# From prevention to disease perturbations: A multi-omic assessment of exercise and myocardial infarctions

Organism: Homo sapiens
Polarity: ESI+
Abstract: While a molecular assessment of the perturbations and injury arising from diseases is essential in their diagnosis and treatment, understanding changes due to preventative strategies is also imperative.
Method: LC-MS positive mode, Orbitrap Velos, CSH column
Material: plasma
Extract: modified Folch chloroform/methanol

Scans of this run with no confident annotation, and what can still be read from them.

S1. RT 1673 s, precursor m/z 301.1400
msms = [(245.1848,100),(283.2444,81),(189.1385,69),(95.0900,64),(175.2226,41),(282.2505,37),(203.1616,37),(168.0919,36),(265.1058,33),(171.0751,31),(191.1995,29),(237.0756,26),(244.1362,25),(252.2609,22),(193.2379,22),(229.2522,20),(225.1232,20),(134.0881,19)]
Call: Ion formula probably C16H22NaO4+. This scan alone may not settle the call.

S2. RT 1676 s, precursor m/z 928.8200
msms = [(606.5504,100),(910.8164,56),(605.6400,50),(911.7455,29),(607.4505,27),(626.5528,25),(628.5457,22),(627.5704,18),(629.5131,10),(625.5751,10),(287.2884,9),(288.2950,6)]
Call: The ion is C59H108NO6+. What was isolated is the M+2 isotope of that ion.

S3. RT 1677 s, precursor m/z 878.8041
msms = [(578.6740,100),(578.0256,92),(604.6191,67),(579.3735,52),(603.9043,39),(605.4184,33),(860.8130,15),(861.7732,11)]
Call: Ion formula probably C55H106NO6+. What was isolated is the M+2 isotope of that ion.

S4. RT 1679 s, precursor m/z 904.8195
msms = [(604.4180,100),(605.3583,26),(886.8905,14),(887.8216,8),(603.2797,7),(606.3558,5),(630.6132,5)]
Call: The ion is C57H108NO6+. What was isolated is the M+2 isotope of that ion.

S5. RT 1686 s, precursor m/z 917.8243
msms = [(617.5579,100),(618.5834,91,"C40H76NO3+"),(900.8710,74),(602.5344,64,"C35H72NO6+"),(601.5552,63,"C40H73O3+"),(899.8984,60),(619.5976,45),(620.6207,40),(630.6777,36),(629.6472,36),(604.6099,33),(603.6324,27),(592.5771,19),(591.6843,18),(882.9062,13),(616.5658,11,"C40H74NO3+"),(898.9129,11),(590.4724,8)]
Call: Ion formula probably C57H109N2O6+. This scan alone may not settle the call.

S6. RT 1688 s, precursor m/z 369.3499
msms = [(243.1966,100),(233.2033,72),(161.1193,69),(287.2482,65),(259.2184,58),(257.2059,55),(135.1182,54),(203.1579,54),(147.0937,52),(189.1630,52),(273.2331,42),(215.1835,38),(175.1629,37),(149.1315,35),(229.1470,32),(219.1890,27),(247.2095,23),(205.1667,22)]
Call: Ion formula probably C27H45+. This scan alone may not settle the call. Some main peaks are unassigned, so the spectrum may be mixed.

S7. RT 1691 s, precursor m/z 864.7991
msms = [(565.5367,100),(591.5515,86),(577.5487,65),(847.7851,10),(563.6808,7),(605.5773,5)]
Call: Ion formula probably C54H106NO6+. This scan alone may not settle the call.

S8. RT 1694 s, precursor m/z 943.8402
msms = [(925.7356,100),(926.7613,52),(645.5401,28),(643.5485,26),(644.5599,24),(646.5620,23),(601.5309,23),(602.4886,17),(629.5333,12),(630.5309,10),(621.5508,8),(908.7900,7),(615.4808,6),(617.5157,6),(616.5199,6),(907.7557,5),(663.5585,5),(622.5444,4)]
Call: Ion formula probably C59H111N2O6+. This ion alone may not settle the call.
